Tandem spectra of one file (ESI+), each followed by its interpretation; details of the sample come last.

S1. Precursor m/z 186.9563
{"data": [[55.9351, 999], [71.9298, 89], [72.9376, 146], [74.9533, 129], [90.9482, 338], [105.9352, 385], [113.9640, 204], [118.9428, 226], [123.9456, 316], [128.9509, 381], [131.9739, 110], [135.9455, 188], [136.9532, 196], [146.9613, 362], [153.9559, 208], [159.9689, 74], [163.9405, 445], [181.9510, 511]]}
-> Reads as inorganic or metal-containing ion. (p = 0.80). tR 8.4 min.

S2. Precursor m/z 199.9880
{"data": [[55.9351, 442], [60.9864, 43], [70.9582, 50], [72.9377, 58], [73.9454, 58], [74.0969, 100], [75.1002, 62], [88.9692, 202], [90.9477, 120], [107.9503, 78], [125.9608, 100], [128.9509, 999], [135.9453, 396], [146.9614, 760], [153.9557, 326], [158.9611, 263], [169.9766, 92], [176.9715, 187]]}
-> Reads as inorganic or metal-containing ion. (p = 0.80). tR 8.5 min.

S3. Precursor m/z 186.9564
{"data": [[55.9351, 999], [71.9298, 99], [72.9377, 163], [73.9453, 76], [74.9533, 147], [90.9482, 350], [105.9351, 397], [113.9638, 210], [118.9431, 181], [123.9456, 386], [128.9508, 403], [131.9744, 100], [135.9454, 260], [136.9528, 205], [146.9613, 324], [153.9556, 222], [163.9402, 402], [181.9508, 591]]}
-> Reads as inorganic or metal-containing ion. (p = 0.80). tR 8.6 min.

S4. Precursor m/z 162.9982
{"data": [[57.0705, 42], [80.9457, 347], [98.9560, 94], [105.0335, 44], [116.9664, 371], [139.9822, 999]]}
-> Reads as inorganic or metal-containing ion. (p = 0.80). tR 8.5 min.

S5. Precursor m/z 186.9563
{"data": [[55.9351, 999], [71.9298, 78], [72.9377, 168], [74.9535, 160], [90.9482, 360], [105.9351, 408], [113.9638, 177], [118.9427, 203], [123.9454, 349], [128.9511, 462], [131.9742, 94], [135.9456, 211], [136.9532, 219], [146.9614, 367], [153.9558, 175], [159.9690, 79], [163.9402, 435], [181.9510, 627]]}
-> Reads as inorganic or metal-containing ion. (p = 0.80). tR 8.5 min.

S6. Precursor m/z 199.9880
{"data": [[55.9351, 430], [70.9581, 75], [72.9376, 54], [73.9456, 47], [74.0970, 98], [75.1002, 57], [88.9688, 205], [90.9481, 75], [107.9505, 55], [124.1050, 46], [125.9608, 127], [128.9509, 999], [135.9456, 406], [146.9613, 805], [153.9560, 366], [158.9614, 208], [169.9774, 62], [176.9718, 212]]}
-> Reads as inorganic or metal-containing ion. (p = 0.80). tR 8.6 min.

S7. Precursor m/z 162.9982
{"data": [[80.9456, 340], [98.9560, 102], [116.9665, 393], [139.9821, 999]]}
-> Reads as inorganic or metal-containing ion. (p = 0.80). tR 8.3 min.

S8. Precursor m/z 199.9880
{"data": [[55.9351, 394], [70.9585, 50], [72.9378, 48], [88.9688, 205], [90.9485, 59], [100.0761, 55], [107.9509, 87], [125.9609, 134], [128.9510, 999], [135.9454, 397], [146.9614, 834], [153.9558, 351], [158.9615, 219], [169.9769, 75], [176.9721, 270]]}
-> Reads as inorganic or metal-containing ion. (p = 0.80). tR 8.3 min.

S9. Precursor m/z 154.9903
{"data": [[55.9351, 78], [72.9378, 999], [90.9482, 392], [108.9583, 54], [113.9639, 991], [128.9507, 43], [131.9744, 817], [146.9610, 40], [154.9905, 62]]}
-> Reads as inorganic or metal-containing ion. (p = 0.80). tR 8.5 min.

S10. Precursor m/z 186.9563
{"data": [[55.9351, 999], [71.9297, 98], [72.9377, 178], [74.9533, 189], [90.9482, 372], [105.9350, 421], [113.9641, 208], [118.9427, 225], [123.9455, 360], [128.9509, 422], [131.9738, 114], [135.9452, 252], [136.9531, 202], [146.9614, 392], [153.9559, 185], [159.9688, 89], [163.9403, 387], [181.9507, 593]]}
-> Reads as inorganic or metal-containing ion. (p = 0.80). tR 8.3 min.

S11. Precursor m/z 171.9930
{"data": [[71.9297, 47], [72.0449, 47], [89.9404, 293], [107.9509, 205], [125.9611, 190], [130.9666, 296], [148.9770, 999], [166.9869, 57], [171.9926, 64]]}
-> Reads as inorganic or metal-containing ion. (p = 0.80). tR 8.5 min.

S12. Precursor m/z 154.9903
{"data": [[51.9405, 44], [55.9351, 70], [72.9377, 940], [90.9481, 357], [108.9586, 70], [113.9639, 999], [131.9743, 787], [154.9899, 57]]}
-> Reads as inorganic or metal-containing ion. (p = 0.80). tR 8.6 min.

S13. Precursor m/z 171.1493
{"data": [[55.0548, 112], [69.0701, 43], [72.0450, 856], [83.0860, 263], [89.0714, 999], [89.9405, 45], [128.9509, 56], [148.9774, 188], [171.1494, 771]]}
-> Likely formula C9H18N2O ([M+H]+, ion C9H19N2O+). (p = 0.89). tR 8.5 min.
Ranked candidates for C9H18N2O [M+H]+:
  3-Cyclohexyl-1,1-dimethylurea, CN(C)C(=O)NC1CCCCC1: 0.24
  something else: 0.76
Peak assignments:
  55.0548 C4H7+
  69.0701 C5H9+
  72.0450 C3H6NO+ loss of C6H13N
  83.0860 C6H11+ loss of C3H8N2O
  89.0714 C3H9N2O+ loss of C6H10
  171.1494 C9H19N2O+ precursor

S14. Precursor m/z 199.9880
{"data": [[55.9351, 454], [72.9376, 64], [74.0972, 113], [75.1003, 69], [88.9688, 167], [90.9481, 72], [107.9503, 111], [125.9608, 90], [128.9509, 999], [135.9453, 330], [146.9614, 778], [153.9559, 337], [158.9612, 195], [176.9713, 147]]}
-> Reads as inorganic or metal-containing ion. (p = 0.80). tR 8.4 min.

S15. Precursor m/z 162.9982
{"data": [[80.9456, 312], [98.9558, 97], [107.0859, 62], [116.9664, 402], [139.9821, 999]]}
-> Reads as inorganic or metal-containing ion. (p = 0.80). tR 8.4 min.

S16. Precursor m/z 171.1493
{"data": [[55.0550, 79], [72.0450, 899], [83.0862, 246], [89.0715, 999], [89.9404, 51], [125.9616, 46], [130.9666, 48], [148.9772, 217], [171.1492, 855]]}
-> Likely formula C9H18N2O ([M+H]+, ion C9H19N2O+). (p = 0.89). tR 8.6 min.
Ranked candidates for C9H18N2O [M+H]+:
  3-Cyclohexyl-1,1-dimethylurea, CN(C)C(=O)NC1CCCCC1: 0.23
  something else: 0.77
Peak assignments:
  55.0550 C4H7+
  72.0450 C3H6NO+ loss of C6H13N
  83.0862 C6H11+ loss of C3H8N2O
  89.0715 C3H9N2O+ loss of C6H10
  171.1492 C9H19N2O+ precursor

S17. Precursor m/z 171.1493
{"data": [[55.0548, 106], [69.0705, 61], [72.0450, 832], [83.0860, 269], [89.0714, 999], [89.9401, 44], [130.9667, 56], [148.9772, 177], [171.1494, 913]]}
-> Likely formula C9H18N2O ([M+H]+, ion C9H19N2O+). (p = 0.90). tR 8.4 min.
Ranked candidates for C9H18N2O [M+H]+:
  3-Cyclohexyl-1,1-dimethylurea, CN(C)C(=O)NC1CCCCC1: 0.24
  something else: 0.76
Peak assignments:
  55.0548 C4H7+
  69.0705 C5H9+
  72.0450 C3H6NO+ loss of C6H13N
  83.0860 C6H11+ loss of C3H8N2O
  89.0714 C3H9N2O+ loss of C6H10
  171.1494 C9H19N2O+ precursor

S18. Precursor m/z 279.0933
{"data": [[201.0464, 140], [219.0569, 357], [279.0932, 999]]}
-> Triphenylphosphine oxide, O=P(c1ccccc1)(c1ccccc1)c1ccccc1; C18H15OP, [M+H]+. No standard was run. tR 8.3 min.

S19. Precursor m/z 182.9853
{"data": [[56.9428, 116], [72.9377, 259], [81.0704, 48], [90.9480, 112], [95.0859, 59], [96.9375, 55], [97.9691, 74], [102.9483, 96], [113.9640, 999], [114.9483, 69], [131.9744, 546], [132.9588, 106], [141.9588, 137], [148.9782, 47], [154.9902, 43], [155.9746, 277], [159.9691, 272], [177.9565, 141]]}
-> Reads as inorganic or metal-containing ion. (p = 0.80). tR 8.6 min.

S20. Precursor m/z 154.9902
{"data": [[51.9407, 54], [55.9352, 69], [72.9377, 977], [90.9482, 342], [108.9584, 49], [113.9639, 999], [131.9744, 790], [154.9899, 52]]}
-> Reads as inorganic or metal-containing ion. (p = 0.80). tR 8.4 min.

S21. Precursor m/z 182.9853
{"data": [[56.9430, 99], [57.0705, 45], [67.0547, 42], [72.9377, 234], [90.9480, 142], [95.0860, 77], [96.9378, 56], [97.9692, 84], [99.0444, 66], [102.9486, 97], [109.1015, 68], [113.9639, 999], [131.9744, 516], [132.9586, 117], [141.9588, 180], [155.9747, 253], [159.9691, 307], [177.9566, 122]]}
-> Reads as inorganic or metal-containing ion. (p = 0.80). tR 8.5 min.

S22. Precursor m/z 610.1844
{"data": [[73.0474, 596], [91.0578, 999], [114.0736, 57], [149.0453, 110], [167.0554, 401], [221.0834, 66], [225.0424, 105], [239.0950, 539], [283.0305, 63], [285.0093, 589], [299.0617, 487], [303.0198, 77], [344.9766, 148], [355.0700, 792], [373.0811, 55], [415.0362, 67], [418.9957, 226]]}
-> Reads as siloxane background ion. (p = 0.95). tR 8.5 min.

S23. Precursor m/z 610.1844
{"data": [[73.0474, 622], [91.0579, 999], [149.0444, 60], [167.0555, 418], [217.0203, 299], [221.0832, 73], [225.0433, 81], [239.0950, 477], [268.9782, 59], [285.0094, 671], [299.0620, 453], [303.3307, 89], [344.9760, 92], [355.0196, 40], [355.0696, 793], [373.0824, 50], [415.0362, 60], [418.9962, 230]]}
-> Reads as siloxane background ion. (p = 0.95). tR 8.4 min.

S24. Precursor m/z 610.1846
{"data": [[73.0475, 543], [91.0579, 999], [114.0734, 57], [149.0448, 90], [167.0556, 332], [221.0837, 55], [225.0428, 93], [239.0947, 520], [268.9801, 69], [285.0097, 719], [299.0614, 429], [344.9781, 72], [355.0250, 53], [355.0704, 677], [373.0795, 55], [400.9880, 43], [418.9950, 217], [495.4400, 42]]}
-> Reads as siloxane background ion. (p = 0.95). tR 8.6 min.

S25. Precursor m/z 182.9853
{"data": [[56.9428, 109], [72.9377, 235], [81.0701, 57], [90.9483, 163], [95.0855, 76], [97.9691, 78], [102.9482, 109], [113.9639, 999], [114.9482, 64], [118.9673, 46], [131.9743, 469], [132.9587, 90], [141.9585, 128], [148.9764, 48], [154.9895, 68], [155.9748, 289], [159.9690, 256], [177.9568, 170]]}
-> Reads as inorganic or metal-containing ion. (p = 0.80). tR 8.4 min.

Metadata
MS platform: Q Exactive HF
Preparation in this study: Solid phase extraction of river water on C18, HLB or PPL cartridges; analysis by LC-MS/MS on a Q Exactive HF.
This injection: run type: pooled QC
Study: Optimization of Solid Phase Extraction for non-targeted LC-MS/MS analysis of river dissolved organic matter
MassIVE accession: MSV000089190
